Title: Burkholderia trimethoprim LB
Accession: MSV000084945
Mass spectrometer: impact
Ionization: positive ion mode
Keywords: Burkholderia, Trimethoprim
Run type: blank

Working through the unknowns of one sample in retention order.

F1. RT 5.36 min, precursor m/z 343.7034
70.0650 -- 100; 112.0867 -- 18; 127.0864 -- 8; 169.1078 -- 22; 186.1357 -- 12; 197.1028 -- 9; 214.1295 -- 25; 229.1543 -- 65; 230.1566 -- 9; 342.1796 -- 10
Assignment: Fragments with one fitting formula: 127.0864 C6H11N2O+, 112.0867 C5H10N3+, 70.0650 C4H8N+. Often a marker: 70.0650 (proline immonium); isomers are possible.

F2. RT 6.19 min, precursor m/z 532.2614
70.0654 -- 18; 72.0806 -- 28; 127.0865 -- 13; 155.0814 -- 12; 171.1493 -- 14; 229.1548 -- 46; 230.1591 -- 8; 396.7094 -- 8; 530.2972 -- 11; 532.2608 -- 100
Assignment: Fragments with one fitting formula: 171.1493 C9H19N2O+, 155.0814 C7H11N2O2+, 127.0865 C6H11N2O+, 72.0806 C4H10N+, 70.0654 C4H8N+. Often a marker: 70.0654 (proline immonium); isomers are possible.

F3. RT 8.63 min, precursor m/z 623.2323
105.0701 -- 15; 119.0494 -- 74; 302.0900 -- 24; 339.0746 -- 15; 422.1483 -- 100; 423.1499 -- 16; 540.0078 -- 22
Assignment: Tentative formulas, best first: C34H41O7P2+, score 0.54. If right, neutral C34H40O7P2, [M+H]+. Assuming C34H41O7P2+: fragment formulas: 339.0746 C12H21O7P2+, 119.0494 C8H7O+, 105.0701 C8H9+.

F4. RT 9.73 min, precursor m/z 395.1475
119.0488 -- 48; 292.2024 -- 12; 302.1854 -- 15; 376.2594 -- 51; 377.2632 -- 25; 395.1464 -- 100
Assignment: Ion formula probably C21H24NaO6+. Another ion of the same compound would help confirm this.

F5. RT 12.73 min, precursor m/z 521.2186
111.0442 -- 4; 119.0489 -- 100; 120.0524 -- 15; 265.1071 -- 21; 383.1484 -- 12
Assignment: Tentative formulas, best first: C31H29N4O4+, score 0.17.

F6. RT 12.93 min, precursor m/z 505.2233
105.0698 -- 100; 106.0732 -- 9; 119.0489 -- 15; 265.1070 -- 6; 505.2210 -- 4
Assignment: Fragments with one fitting formula: 105.0698 C8H9+. Tentative formulas, best first: C18H37N2O14+, score 0.21.

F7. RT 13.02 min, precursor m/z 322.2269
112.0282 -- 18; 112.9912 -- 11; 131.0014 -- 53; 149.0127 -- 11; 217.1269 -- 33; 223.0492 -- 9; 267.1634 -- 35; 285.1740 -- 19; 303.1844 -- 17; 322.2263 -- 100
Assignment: Unknown.

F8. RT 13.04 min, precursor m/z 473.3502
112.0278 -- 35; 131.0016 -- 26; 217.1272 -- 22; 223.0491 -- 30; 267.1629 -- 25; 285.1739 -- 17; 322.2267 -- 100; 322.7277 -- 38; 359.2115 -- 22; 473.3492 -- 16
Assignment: Not annotated.

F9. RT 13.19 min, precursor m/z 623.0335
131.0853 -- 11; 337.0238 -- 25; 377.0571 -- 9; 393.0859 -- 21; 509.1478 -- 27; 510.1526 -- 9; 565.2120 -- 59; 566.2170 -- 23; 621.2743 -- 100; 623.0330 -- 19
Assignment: Fragments with one fitting formula: 131.0853 C10H11+.
